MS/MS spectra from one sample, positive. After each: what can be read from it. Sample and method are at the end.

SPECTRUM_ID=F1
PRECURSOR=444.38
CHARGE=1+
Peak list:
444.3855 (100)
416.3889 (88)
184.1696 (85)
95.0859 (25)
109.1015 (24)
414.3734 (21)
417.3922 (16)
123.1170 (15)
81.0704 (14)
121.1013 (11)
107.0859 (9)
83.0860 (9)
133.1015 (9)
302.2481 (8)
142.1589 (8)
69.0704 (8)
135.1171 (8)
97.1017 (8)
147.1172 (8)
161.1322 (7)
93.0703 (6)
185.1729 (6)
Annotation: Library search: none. Formula: undetermined. Low-mass fragments fit 161.1322 C12H17+, 142.1589 C9H20N+, 109.1015 C8H13+, 107.0859 C8H11+, 97.1017 C7H13+, 95.0859 C7H11+, 93.0703 C7H9+, 83.0860 C6H11+, 81.0704 C6H9+, 69.0704 C5H9+. It comes off at 493 s.

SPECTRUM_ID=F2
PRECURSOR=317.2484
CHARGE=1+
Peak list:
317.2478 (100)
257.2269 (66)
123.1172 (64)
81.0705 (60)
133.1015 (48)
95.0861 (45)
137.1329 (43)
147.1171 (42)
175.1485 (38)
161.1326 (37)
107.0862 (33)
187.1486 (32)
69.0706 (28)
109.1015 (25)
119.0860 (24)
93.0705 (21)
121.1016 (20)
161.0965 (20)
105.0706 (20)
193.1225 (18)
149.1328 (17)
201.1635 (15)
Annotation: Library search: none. Formula: undetermined. Low-mass fragments fit 161.1326 C12H17+, 149.1328 C11H17+, 137.1329 C10H17+, 119.0860 C9H11+, 109.1015 C8H13+, 107.0862 C8H11+, 95.0861 C7H11+, 93.0705 C7H9+, 81.0705 C6H9+. It comes off at 495 s.

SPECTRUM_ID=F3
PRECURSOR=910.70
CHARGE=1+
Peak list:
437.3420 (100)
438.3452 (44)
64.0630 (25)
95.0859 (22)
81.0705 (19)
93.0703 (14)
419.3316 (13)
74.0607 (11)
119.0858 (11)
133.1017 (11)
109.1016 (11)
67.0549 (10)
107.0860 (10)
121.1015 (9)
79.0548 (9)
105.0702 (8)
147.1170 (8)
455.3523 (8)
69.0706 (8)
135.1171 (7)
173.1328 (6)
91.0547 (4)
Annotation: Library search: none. Formula: undetermined. Low-mass fragments fit 173.1328 C13H17+, 119.0858 C9H11+, 109.1016 C8H13+, 107.0860 C8H11+, 105.0702 C8H9+, 95.0859 C7H11+, 93.0703 C7H9+, 81.0705 C6H9+, 79.0548 C6H7+, 74.0607 C3H8NO+, 69.0706 C5H9+. It comes off at 481 s.

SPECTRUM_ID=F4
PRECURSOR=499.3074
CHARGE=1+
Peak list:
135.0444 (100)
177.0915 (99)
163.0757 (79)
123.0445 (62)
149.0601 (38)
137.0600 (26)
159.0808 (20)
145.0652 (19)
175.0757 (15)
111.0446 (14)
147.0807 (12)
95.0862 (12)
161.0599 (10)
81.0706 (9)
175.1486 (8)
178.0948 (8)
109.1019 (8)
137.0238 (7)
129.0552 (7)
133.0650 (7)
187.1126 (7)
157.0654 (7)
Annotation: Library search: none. Formula: undetermined. Low-mass fragments fit 137.0600 C8H9O2+, 129.0552 C6H9O3+, 123.0445 C7H7O2+, 111.0446 C6H7O2+, 109.1019 C8H13+, 95.0862 C7H11+. It comes off at 491 s.

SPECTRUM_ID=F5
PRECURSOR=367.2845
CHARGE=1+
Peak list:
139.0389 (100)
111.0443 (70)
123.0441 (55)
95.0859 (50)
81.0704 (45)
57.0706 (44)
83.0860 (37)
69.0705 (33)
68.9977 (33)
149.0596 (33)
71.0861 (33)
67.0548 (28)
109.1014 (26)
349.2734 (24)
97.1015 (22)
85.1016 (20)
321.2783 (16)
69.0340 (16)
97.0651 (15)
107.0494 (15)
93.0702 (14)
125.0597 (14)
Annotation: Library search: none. Formula: undetermined. Low-mass fragments fit 139.0389 C7H7O3+, 125.0597 C7H9O2+, 123.0441 C7H7O2+, 111.0443 C6H7O2+, 109.1014 C8H13+, 107.0494 C7H7O+, 97.1015 C7H13+, 97.0651 C6H9O+, 95.0859 C7H11+, 93.0702 C7H9+, 85.1016 C6H13+, 83.0860 C6H11+, 81.0704 C6H9+, 71.0861 C5H11+, 69.0705 C5H9+, 69.0340 C4H5O+, 67.0548 C5H7+, 57.0706 C4H9+. It comes off at 502 s.

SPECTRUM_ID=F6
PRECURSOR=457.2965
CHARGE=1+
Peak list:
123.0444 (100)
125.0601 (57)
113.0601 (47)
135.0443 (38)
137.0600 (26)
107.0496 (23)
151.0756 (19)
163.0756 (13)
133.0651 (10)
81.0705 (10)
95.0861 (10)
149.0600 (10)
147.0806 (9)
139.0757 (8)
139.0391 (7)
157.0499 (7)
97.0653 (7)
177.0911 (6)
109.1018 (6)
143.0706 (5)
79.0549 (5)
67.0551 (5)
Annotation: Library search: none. Formula: undetermined. Low-mass fragments fit 157.0499 C7H9O4+, 143.0706 C7H11O3+, 139.0757 C8H11O2+, 139.0391 C7H7O3+, 137.0600 C8H9O2+, 125.0601 C7H9O2+, 123.0444 C7H7O2+, 113.0601 C6H9O2+, 109.1018 C8H13+, 107.0496 C7H7O+, 97.0653 C6H9O+, 95.0861 C7H11+, 81.0705 C6H9+, 79.0549 C6H7+. It comes off at 499 s.

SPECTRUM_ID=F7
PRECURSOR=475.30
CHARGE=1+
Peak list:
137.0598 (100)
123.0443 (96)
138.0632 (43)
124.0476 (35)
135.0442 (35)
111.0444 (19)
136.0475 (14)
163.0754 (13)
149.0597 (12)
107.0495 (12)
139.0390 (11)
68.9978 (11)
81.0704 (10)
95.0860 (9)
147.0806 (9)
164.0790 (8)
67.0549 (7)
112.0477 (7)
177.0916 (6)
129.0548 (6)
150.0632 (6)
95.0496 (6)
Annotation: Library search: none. Formula: undetermined. Low-mass fragments fit 139.0390 C7H7O3+, 129.0548 C6H9O3+, 123.0443 C7H7O2+, 111.0444 C6H7O2+, 107.0495 C7H7O+, 95.0860 C7H11+, 95.0496 C6H7O+, 81.0704 C6H9+, 67.0549 C5H7+. It comes off at 483 s.

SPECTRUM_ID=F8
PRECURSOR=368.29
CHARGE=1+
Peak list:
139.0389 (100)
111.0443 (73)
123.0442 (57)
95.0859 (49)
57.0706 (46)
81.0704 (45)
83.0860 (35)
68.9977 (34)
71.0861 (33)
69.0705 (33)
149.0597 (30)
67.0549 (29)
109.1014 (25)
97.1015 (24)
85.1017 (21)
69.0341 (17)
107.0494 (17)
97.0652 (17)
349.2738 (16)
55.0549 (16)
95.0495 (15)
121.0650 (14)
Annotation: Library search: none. Formula: undetermined. Low-mass fragments fit 139.0389 C7H7O3+, 123.0442 C7H7O2+, 121.0650 C8H9O+, 111.0443 C6H7O2+, 109.1014 C8H13+, 107.0494 C7H7O+, 97.1015 C7H13+, 97.0652 C6H9O+, 95.0859 C7H11+, 95.0495 C6H7O+, 85.1017 C6H13+, 83.0860 C6H11+, 81.0704 C6H9+, 71.0861 C5H11+, 69.0705 C5H9+, 69.0341 C4H5O+, 67.0549 C5H7+, 55.0549 C4H7+. It comes off at 503 s.

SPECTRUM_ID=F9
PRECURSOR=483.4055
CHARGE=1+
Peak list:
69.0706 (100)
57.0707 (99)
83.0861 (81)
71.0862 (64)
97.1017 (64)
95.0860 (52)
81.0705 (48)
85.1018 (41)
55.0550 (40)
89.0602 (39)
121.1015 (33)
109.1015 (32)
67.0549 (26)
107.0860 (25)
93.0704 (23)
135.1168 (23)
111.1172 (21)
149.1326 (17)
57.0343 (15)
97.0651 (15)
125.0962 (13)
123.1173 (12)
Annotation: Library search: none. Formula: undetermined. Low-mass fragments fit 149.1326 C11H17+, 125.0962 C8H13O+, 111.1172 C8H15+, 109.1015 C8H13+, 107.0860 C8H11+, 97.1017 C7H13+, 97.0651 C6H9O+, 95.0860 C7H11+, 93.0704 C7H9+, 89.0602 C4H9O2+, 85.1018 C6H13+, 83.0861 C6H11+, 81.0705 C6H9+, 71.0862 C5H11+, 69.0706 C5H9+, 67.0549 C5H7+. Possible markers: 89.0602 (polyethylene glycol unit). It comes off at 495 s.

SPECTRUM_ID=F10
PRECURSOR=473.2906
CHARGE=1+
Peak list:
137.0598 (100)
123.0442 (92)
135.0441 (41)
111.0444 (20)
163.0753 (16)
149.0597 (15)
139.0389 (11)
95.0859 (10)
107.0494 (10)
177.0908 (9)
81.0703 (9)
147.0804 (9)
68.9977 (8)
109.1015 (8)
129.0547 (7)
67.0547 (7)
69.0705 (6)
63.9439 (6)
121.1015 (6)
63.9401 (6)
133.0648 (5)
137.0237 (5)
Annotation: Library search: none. Formula: undetermined. Low-mass fragments fit 139.0389 C7H7O3+, 129.0547 C6H9O3+, 123.0442 C7H7O2+, 111.0444 C6H7O2+, 109.1015 C8H13+, 107.0494 C7H7O+, 95.0859 C7H11+, 81.0703 C6H9+, 69.0705 C5H9+, 67.0547 C5H7+. It comes off at 485 s.

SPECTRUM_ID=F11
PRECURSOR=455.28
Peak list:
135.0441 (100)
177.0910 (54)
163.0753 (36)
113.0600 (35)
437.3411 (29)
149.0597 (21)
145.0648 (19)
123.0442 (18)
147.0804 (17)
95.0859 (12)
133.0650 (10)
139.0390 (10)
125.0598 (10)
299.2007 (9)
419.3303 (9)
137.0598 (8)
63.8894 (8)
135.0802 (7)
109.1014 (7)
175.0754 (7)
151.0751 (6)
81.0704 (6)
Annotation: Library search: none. Formula: undetermined. Low-mass fragments fit 139.0390 C7H7O3+, 125.0598 C7H9O2+, 123.0442 C7H7O2+, 113.0600 C6H9O2+, 109.1014 C8H13+, 95.0859 C7H11+, 81.0704 C6H9+. It comes off at 483 s.

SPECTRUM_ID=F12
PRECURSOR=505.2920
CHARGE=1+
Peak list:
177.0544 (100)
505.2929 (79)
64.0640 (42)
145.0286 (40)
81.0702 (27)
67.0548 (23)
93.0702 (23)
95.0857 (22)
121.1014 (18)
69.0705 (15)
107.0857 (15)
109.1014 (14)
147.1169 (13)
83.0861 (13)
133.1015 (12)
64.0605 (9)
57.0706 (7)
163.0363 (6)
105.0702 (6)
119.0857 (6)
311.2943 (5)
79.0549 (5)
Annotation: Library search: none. Formula: undetermined. Low-mass fragments fit 119.0857 C9H11+, 109.1014 C8H13+, 107.0857 C8H11+, 105.0702 C8H9+, 95.0857 C7H11+, 93.0702 C7H9+, 83.0861 C6H11+, 81.0702 C6H9+, 69.0705 C5H9+, 67.0548 C5H7+. It comes off at 477 s.

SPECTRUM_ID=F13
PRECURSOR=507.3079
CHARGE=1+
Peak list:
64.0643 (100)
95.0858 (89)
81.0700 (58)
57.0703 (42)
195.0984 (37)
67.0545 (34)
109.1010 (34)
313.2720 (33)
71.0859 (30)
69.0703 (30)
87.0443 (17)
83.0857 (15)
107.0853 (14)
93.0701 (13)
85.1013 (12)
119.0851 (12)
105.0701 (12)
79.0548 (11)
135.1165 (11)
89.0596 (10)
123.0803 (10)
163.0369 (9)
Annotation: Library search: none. Formula: undetermined. Low-mass fragments fit 123.0803 C8H11O+, 119.0851 C9H11+, 109.1010 C8H13+, 107.0853 C8H11+, 105.0701 C8H9+, 95.0858 C7H11+, 93.0701 C7H9+, 89.0596 C4H9O2+, 87.0443 C4H7O2+, 85.1013 C6H13+, 83.0857 C6H11+, 81.0700 C6H9+, 79.0548 C6H7+, 71.0859 C5H11+, 69.0703 C5H9+, 67.0545 C5H7+, 57.0703 C4H9+. It comes off at 494 s.

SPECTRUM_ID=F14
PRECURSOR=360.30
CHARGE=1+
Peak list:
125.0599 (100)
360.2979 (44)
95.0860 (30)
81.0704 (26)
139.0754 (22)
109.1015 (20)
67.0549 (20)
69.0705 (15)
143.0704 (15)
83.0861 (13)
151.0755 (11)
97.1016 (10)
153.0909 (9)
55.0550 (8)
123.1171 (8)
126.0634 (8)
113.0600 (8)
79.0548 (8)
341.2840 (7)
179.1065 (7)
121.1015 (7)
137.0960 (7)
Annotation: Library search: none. Formula: undetermined. Low-mass fragments fit 143.0704 C7H11O3+, 137.0960 C9H13O+, 125.0599 C7H9O2+, 113.0600 C6H9O2+, 109.1015 C8H13+, 97.1016 C7H13+, 95.0860 C7H11+, 83.0861 C6H11+, 81.0704 C6H9+, 79.0548 C6H7+, 69.0705 C5H9+, 67.0549 C5H7+. It comes off at 490 s.

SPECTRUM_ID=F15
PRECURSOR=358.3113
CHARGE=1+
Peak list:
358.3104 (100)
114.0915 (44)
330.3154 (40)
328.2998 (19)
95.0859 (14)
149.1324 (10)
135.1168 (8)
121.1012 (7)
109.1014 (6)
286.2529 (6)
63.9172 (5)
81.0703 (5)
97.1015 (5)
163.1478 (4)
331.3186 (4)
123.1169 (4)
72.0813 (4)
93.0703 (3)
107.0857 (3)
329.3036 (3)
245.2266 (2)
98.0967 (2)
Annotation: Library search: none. Formula: undetermined. Low-mass fragments fit 163.1478 C12H19+, 149.1324 C11H17+, 114.0915 C6H12NO+, 109.1014 C8H13+, 107.0857 C8H11+, 97.1015 C7H13+, 95.0859 C7H11+, 93.0703 C7H9+, 81.0703 C6H9+, 72.0813 C4H10N+. It comes off at 501 s.

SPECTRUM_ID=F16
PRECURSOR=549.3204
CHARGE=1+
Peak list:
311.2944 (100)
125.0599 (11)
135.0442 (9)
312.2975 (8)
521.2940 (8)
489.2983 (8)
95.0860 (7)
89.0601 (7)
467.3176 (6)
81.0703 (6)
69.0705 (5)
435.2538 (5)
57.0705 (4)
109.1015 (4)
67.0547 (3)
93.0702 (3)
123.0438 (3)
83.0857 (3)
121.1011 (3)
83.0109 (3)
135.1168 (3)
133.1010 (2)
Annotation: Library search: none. Formula: undetermined. Low-mass fragments fit 125.0599 C7H9O2+, 95.0860 C7H11+, 89.0601 C4H9O2+, 81.0703 C6H9+. It comes off at 501 s.

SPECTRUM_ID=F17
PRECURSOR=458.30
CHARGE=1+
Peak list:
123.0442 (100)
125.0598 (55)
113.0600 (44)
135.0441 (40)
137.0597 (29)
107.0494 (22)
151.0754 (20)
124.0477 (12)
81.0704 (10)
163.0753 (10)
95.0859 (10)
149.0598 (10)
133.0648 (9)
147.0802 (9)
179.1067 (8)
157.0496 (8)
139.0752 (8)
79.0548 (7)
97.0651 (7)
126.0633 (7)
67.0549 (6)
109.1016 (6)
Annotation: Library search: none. Formula: undetermined. Low-mass fragments fit 157.0496 C7H9O4+, 125.0598 C7H9O2+, 123.0442 C7H7O2+, 113.0600 C6H9O2+, 109.1016 C8H13+, 107.0494 C7H7O+, 97.0651 C6H9O+, 95.0859 C7H11+, 81.0704 C6H9+, 79.0548 C6H7+, 67.0549 C5H7+. It comes off at 501 s.

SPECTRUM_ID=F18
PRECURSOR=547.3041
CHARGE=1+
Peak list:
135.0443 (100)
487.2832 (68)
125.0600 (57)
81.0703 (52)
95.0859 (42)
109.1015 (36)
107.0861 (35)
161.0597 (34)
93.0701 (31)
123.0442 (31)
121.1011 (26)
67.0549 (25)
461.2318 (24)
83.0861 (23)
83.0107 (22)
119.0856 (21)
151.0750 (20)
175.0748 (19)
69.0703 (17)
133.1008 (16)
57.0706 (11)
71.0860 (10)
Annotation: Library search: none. Formula: undetermined. Low-mass fragments fit 125.0600 C7H9O2+, 123.0442 C7H7O2+, 119.0856 C9H11+, 109.1015 C8H13+, 107.0861 C8H11+, 95.0859 C7H11+, 93.0701 C7H9+, 83.0861 C6H11+, 81.0703 C6H9+, 71.0860 C5H11+, 69.0703 C5H9+, 67.0549 C5H7+. It comes off at 485 s.

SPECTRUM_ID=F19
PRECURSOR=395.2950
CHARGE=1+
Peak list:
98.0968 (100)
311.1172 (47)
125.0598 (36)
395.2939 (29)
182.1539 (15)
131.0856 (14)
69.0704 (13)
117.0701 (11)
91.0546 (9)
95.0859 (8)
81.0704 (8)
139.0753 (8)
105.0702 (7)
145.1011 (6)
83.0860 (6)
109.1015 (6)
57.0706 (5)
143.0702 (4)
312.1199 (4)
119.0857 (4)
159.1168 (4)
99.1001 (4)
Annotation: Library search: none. Formula: undetermined. Low-mass fragments fit 145.1011 C11H13+, 131.0856 C10H11+, 125.0598 C7H9O2+, 117.0701 C9H9+, 109.1015 C8H13+, 105.0702 C8H9+, 98.0968 C6H12N+, 95.0859 C7H11+, 91.0546 C7H7+, 83.0860 C6H11+, 81.0704 C6H9+, 69.0704 C5H9+, 57.0706 C4H9+. It comes off at 483 s.

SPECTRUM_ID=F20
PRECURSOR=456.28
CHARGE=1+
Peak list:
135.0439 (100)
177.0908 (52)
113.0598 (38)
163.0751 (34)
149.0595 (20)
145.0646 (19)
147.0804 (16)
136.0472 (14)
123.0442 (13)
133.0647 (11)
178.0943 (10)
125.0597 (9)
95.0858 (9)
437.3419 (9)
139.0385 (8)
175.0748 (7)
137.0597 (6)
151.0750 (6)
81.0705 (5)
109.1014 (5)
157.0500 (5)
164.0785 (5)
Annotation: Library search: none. Formula: undetermined. Low-mass fragments fit 157.0500 C7H9O4+, 125.0597 C7H9O2+, 123.0442 C7H7O2+, 113.0598 C6H9O2+, 109.1014 C8H13+, 95.0858 C7H11+, 81.0705 C6H9+. It comes off at 484 s.

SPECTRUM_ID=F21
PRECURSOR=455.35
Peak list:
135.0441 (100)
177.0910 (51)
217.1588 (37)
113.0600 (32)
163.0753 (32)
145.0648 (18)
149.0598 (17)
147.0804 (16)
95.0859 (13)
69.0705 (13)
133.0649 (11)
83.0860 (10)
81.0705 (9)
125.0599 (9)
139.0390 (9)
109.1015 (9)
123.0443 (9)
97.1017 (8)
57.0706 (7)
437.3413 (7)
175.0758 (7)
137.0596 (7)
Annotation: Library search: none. Formula: undetermined. Low-mass fragments fit 139.0390 C7H7O3+, 125.0599 C7H9O2+, 123.0443 C7H7O2+, 113.0600 C6H9O2+, 109.1015 C8H13+, 97.1017 C7H13+, 95.0859 C7H11+, 83.0860 C6H11+, 81.0705 C6H9+, 69.0705 C5H9+. It comes off at 485 s.

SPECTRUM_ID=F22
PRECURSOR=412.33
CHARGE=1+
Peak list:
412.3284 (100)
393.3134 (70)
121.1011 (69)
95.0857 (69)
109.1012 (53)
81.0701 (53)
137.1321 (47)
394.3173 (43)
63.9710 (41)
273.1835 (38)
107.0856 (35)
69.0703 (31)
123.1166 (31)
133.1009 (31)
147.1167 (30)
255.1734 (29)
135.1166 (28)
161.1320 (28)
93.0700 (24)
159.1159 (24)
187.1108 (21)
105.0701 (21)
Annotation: Ion formula probably C28H43O2+. What was isolated is the M+1 isotope of that ion. It comes off at 476 s.

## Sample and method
Organism or sample type: Euphorbiaceae
Mass spectrometer: Q-Exactive Plus
Preparation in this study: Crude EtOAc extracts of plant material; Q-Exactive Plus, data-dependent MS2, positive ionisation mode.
Material: plant crude extract
Method: Q-Exactive Plus, ddMS2, positive mode
Extract: ethyl acetate
Setting: New Caledonia
Project: New Caledonian Euphorbiaceae part1
Tags: euphorbiaceae, new-caledonia
Repository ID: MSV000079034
